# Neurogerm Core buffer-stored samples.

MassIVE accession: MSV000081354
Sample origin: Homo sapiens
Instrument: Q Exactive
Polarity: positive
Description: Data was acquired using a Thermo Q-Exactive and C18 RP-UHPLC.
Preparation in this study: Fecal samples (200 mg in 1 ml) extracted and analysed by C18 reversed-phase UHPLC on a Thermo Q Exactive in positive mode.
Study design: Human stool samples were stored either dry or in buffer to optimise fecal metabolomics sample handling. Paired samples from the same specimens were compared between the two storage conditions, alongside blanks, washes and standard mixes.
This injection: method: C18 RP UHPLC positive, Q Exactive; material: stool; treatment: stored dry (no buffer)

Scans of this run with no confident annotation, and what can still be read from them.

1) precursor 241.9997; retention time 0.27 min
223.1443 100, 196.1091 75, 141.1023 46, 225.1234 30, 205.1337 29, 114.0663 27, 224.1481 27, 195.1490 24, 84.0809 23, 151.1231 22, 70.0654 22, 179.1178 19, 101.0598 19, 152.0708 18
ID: Reads as inorganic or metal-containing ion. A better scan would help confirm this. Estimated probability 0.78.

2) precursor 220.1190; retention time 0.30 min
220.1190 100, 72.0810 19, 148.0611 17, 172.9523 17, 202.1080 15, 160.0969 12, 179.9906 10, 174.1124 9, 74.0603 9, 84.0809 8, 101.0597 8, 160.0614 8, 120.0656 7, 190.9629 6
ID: Ion formula C10H14N5O+; adduct and structure open. A better scan would help confirm this.

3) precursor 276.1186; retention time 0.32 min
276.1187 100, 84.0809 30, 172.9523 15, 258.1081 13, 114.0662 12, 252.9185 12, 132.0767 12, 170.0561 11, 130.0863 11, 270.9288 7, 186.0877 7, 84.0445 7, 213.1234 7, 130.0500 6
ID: Tentative composition C10H18N3O6+. Estimated probability 0.81.
Peak formulas, by exact mass: 84.0445 = C4H6NO+ (C6H12N2O5 lost); 84.0809 = C5H10N+ (C5H8N2O6 lost); 114.0662 = C4H8N3O+ (C6H10O5 lost); 130.0500 = C5H8NO3+ (C5H10N2O3 lost); 130.0863 = C6H12NO2+ (C4H6N2O4 lost); 132.0767 = C4H10N3O2+ (C6H8O4 lost); 170.0561 = C6H8N3O3+ (C4H10O3 lost); 186.0877 = C7H12N3O3+ (C3H6O3 lost); 258.1081 = C10H16N3O5+ (H2O lost); 276.1187 = C10H18N3O6+ precursor

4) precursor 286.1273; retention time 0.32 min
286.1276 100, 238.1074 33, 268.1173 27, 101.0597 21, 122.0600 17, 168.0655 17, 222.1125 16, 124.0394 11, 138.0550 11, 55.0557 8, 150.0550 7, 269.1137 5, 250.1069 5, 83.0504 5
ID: Tentative composition C11H21NNaO6+. Another ion of the same compound would help confirm this.

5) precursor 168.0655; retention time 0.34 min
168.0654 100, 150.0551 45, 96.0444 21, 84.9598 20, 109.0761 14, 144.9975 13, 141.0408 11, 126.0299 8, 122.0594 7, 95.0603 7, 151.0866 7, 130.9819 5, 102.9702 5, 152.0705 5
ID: Ion formula C8H10NO3+; adduct and structure open.

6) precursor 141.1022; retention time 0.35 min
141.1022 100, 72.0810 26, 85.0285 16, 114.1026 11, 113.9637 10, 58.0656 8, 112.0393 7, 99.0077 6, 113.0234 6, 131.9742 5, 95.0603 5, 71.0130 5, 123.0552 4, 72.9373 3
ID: Ion formula C7H13N2O+; adduct and structure open.

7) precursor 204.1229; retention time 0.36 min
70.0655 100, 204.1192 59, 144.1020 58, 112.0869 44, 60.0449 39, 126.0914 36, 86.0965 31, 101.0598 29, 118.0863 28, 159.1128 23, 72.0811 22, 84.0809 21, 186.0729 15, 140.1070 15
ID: Precursor loses C2H4O2 to 144.1020, CH2O2 + H2O to 140.1070, C5H8O4 to 72.0811. Small ions: 159.1128 C7H15N2O2+, 144.1020 C7H14NO2+, 140.1070 C8H14NO+, 126.0914 C7H12NO+, 118.0863 C5H12NO2+, 112.0869 C5H10N3+, 101.0598 C5H9O2+, 86.0965 C5H12N+, 84.0809 C5H10N+, 72.0811 C4H10N+, 70.0655 C4H8N+, 60.0449 C2H6NO+. No formula scored well. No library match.

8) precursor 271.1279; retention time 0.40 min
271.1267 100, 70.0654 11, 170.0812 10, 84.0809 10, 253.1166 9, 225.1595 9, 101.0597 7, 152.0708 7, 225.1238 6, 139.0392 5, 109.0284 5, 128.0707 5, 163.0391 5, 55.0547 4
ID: Precursor loses H2O to 253.1166, CH2O2 to 225.1238. Ranked ion formulas (unconfirmed): C12H19N2O5+ (score 0.89, explains 76%). Top candidate: [M+H]+ of C12H18N2O5. Under C12H19N2O5+: assigned ions: 225.1238 C11H17N2O3+, 170.0812 C8H12NO3+, 163.0391 C9H7O3+, 152.0708 C8H10NO2+, 139.0392 C7H7O3+, 128.0707 C6H10NO2+, 109.0284 C6H5O2+, 101.0597 C5H9O2+, 84.0809 C5H10N+, 70.0654 C4H8N+, 55.0547 C4H7+. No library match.

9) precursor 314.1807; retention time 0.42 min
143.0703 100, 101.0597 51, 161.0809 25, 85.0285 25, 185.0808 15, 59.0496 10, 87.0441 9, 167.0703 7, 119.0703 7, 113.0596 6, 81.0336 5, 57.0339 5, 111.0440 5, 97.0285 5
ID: Likely formula C12H24O8 ([M+NH4]+, ion C12H28NO8+). Estimated probability 0.81.
Peak formulas, by exact mass: 57.0339 = C3H5O+; 59.0496 = C3H7O+; 81.0336 = C5H5O+; 85.0285 = C4H5O2+; 87.0441 = C4H7O2+; 97.0285 = C5H5O2+; 101.0597 = C5H9O2+; 111.0440 = C6H7O2+; 113.0596 = C6H9O2+; 119.0703 = C5H11O3+ (C7H17NO5 lost); 143.0703 = C7H11O3+ (C5H17NO5 lost); 161.0809 = C7H13O4+ (C5H15NO4 lost); 167.0703 = C9H11O3+ (C3H17NO5 lost); 185.0808 = C9H13O4+ (C3H15NO4 lost)

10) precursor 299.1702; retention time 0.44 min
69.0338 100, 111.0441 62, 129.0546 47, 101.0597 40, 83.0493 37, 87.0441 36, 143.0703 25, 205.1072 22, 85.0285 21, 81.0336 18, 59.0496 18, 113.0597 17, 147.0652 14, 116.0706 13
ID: Tentative composition C12H27O8+. Estimated probability 0.78.
Peak formulas, by exact mass: 59.0496 = C3H7O+; 69.0338 = C4H5O+; 81.0336 = C5H5O+; 83.0493 = C5H7O+; 85.0285 = C4H5O2+; 87.0441 = C4H7O2+; 101.0597 = C5H9O2+ (C7H18O6 lost); 111.0441 = C6H7O2+ (C6H20O6 lost); 113.0597 = C6H9O2+ (C6H18O6 lost); 129.0546 = C6H9O3+ (C6H18O5 lost); 143.0703 = C7H11O3+ (C5H16O5 lost); 147.0652 = C6H11O4+ (C6H16O4 lost); 205.1072 = C9H17O5+ (C3H10O3 lost)

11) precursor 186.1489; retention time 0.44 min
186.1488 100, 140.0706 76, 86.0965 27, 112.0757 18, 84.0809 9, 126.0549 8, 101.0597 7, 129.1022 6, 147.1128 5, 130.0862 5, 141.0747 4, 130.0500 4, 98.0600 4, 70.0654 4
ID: Likely formula C10H19NO2 ([M+H]+, ion C10H20NO2+).

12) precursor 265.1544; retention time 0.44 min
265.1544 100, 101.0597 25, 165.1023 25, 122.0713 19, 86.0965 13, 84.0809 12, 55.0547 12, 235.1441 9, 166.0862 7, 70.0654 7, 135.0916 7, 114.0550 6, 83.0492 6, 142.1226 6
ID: Tentative composition C14H21N2O3+. Estimated probability 0.73.
Peak formulas, by exact mass: 55.0547 = C4H7+; 70.0654 = C4H8N+ (C10H13NO3 lost); 83.0492 = C5H7O+ (C9H14N2O2 lost); 84.0809 = C5H10N+ (C9H11NO3 lost); 86.0965 = C5H12N+ (C9H9NO3 lost); 101.0597 = C5H9O2+ (C9H12N2O lost); 114.0550 = C5H8NO2+ (C9H13NO lost); 135.0916 = C8H11N2+ (C6H10O3 lost); 142.1226 = C8H16NO+ (C6H5NO2 lost); 165.1023 = C9H13N2O+ (C5H8O2 lost); 166.0862 = C9H12NO2+ (C5H9NO lost); 235.1441 = C13H19N2O2+ (CH2O lost); 265.1544 = C14H21N2O3+ precursor

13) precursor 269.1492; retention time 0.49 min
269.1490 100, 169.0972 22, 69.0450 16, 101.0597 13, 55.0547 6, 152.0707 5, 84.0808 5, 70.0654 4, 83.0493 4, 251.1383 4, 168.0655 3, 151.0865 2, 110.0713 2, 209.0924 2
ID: Tentative composition C13H21N2O4+. A better scan would help confirm this. Estimated probability 0.79.
Peak formulas, by exact mass: 55.0547 = C4H7+; 69.0450 = C3H5N2+; 70.0654 = C4H8N+ (C9H13NO4 lost); 83.0493 = C5H7O+ (C8H14N2O3 lost); 84.0808 = C5H10N+ (C8H11NO4 lost); 101.0597 = C5H9O2+ (C8H12N2O2 lost); 151.0865 = C8H11N2O+ (C5H10O3 lost); 152.0707 = C8H10NO2+ (C5H11NO2 lost); 168.0655 = C8H10NO3+ (C5H11NO lost); 169.0972 = C8H13N2O2+ (C5H8O2 lost); 209.0924 = C10H13N2O3+ (C3H8O lost); 251.1383 = C13H19N2O3+ (H2O lost); 269.1490 = C13H21N2O4+ precursor

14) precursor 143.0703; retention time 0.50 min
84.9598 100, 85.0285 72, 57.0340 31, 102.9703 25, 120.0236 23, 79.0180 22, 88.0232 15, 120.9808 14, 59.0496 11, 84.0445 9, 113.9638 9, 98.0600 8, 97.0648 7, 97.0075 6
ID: Ion formula C7H11O3+; adduct and structure open. A better scan would help confirm this. Some main peaks are unassigned, so the spectrum may be mixed.

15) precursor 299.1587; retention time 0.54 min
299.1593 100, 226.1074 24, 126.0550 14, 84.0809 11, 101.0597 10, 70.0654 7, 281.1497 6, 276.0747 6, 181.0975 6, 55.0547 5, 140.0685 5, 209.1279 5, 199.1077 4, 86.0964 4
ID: Tentative composition C12H24N2NaO5+. Another ion of the same compound would help confirm this. Estimated probability 0.62.
Peak formulas, by exact mass: 55.0547 = C4H7+; 70.0654 = C4H8N+; 84.0809 = C5H10N+; 86.0964 = C5H12N+; 101.0597 = C5H9O2+ (C7H15N2NaO3 lost); 126.0550 = C6H8NO2+ (C6H16NNaO3 lost); 140.0685 = C5H11NNaO2+ (C7H13NO3 lost); 181.0975 = C9H13N2O2+ (C3H11NaO3 lost); 199.1077 = C9H15N2O3+ (C3H9NaO2 lost); 209.1279 = C11H17N2O2+ (CH7NaO3 lost); 226.1074 = C11H16NO4+ (CH8NNaO lost); 299.1593 = C12H24N2NaO5+ precursor
